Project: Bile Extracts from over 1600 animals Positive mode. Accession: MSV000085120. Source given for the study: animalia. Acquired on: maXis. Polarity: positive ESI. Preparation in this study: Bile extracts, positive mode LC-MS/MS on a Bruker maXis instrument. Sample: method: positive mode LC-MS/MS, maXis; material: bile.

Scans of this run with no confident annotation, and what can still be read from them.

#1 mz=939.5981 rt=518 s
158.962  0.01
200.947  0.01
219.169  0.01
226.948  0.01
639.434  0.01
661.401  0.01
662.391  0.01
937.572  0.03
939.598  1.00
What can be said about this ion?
Best ion formula, uncertain: C51H88O13P+. A better scan would help confirm this.

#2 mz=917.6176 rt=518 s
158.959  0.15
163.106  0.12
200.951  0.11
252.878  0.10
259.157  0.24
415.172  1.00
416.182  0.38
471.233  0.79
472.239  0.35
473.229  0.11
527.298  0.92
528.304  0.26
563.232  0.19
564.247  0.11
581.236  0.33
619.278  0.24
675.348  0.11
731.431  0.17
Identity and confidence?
Best ion formula, uncertain: C56H85O10+. (p = 0.58).
Fragment ions: 675.348 = C40H51O9+ | 581.236 = C32H37O10+ | 563.232 = C32H35O9+ | 527.298 = C31H43O7+
Structure candidates for C56H84O10 [M+H]+, most likely first: CC(C)(C)c1cc(CCC(=O)OCC(CO)(COC(=O)CCc2cc(C(C)(C)C)c(O)c(C(C)(C)C)c2)COC(=O)CCc2cc(C(C)(C)C)c(O)c(C(C)(C)C)c2)cc(C(C)(C)C)c1O (0.41) | other (0.59)

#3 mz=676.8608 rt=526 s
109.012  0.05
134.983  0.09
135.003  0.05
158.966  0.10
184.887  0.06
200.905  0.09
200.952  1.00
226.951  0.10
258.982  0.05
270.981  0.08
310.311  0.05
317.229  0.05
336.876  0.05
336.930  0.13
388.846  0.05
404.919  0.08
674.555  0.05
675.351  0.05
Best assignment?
Likely inorganic or metal-containing ion. A better scan would help confirm this. (p = 0.72)

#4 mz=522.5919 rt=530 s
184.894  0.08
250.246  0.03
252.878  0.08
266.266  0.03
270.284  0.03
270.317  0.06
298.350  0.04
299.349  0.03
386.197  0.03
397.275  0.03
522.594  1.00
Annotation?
Best ion formula, uncertain: C36H76N+. A better scan would help confirm this.

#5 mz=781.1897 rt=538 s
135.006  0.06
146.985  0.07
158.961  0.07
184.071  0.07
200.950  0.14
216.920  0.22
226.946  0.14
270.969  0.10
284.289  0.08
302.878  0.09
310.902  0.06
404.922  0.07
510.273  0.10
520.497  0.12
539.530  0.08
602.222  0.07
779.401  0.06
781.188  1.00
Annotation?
Likely siloxane background ion. A better scan would help confirm this. (p = 0.93)

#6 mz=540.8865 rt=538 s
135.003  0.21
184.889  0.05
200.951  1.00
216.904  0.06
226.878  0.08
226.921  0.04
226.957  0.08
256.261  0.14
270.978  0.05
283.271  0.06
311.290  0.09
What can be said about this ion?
Likely inorganic or metal-containing ion. (p = 0.80)

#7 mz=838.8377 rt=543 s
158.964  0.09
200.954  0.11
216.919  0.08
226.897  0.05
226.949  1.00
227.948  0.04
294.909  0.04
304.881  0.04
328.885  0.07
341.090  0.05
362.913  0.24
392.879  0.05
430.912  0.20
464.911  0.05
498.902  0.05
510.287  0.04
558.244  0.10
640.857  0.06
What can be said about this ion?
Likely salt cluster ion: C12H8O20F6Na11+. A better scan would help confirm this. (p = 0.88)

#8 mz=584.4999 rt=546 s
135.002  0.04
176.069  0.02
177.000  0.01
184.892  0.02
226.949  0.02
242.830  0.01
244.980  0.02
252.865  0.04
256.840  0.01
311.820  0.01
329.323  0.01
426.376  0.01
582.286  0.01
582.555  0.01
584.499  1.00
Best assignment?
Best ion formula, uncertain: C38H66NO3+. A better scan would help confirm this.

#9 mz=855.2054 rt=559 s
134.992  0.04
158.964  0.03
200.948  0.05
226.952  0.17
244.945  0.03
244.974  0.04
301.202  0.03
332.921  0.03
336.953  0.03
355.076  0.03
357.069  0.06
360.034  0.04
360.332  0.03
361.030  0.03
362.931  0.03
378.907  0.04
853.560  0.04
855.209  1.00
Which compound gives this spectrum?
Best ion formula, uncertain: C42H40NaO18+. A better scan would help confirm this.

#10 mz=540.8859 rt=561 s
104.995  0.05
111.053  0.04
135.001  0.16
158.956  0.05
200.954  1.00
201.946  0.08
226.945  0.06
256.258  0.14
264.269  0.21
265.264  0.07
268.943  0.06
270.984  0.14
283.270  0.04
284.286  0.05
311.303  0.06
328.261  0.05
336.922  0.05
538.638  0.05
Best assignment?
Likely inorganic or metal-containing ion. A better scan would help confirm this. (p = 0.74)

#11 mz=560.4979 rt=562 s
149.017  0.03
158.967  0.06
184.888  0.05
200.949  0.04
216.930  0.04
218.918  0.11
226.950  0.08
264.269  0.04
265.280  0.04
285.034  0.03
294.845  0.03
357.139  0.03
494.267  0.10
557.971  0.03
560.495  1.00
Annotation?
Likely inorganic or metal-containing ion. A better scan would help confirm this. (p = 0.76)

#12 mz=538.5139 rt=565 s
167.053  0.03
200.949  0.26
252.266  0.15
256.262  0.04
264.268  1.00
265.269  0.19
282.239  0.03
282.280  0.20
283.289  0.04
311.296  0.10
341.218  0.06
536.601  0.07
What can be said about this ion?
Tentatively the lipid Cer 34:1;O2 (C34H67NO3, [M+H]+). A better scan would help confirm this. (p = 0.52).
Fragment ions: 311.296 = C20H39O2+ | 282.280 = C18H36NO+ | 264.268 = C18H34N+ | 256.262 = C16H34NO+ | 252.266 = C17H34N+

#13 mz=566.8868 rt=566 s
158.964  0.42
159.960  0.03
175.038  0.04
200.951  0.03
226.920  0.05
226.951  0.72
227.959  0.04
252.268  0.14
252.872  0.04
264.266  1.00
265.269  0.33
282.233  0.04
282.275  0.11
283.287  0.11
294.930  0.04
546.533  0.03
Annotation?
Likely inorganic or metal-containing ion. A better scan would help confirm this. (p = 0.72)

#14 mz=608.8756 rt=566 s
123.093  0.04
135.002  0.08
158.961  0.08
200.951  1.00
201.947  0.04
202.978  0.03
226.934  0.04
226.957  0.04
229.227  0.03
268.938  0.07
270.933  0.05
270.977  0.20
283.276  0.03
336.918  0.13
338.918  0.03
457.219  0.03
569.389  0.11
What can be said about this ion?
Likely inorganic or metal-containing ion. (p = 0.80)

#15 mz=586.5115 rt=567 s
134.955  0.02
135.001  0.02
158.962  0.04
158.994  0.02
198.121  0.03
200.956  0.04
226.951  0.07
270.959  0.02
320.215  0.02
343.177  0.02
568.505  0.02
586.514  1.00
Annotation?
Best ion formula, uncertain: C38H68NO3+. A better scan would help confirm this.

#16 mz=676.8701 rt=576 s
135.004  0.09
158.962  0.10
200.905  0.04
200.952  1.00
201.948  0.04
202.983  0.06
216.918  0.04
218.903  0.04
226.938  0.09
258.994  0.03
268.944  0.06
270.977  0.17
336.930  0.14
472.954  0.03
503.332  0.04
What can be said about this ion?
Likely inorganic or metal-containing ion. (p = 0.80)

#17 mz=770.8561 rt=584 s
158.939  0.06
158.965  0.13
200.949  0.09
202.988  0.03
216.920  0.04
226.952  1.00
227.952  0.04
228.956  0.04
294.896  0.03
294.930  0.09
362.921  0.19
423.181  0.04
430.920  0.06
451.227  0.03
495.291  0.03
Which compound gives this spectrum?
Likely salt cluster ion: C11H7O18F6Na10+. (p = 0.90)

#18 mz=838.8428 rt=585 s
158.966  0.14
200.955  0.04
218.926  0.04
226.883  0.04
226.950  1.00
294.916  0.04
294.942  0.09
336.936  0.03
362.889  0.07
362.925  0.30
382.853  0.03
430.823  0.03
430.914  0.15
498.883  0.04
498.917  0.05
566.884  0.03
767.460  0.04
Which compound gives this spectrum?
Likely salt cluster ion: C12H8O20F6Na11+. (p = 0.89)

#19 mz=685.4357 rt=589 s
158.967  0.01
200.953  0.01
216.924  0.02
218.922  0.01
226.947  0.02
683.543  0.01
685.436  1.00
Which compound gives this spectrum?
Ion formula C42H63NaO4P+; adduct and structure open. Another ion of the same compound would help confirm this.

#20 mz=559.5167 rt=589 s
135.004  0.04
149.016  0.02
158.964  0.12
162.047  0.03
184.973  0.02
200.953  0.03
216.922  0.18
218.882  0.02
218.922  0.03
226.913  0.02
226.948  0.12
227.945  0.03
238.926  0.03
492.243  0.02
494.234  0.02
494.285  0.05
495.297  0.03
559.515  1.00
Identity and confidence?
Likely inorganic or metal-containing ion. A better scan would help confirm this. (p = 0.73)

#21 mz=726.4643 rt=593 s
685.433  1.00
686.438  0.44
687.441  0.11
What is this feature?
Tentative formulas, best first: C35H68NO14+ (score 0.11, explains 95%). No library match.

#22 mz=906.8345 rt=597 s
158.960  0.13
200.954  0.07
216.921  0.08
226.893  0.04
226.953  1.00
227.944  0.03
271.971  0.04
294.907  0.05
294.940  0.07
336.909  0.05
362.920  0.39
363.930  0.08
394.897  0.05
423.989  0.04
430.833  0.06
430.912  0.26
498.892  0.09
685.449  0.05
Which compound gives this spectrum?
Likely salt cluster ion: C13H13O26Na14+. A better scan would help confirm this. (p = 0.80)

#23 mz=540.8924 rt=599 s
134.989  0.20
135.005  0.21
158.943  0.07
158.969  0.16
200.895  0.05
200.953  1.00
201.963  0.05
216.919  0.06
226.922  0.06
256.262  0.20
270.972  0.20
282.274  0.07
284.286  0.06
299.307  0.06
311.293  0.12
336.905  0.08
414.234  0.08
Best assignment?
Likely inorganic or metal-containing ion. A better scan would help confirm this. (p = 0.75)

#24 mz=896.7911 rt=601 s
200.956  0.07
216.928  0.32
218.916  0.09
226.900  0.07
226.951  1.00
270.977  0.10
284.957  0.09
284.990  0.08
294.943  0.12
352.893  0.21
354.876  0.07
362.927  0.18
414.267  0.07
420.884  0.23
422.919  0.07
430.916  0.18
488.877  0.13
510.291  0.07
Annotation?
Likely salt cluster ion: C12H12O24ClNa14+. (p = 0.66)

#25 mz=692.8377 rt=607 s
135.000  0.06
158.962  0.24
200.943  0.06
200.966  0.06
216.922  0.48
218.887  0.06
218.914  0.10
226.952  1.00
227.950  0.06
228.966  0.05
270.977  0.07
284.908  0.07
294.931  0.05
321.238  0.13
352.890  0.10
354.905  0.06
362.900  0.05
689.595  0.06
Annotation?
Likely inorganic or metal-containing ion. (p = 0.80)
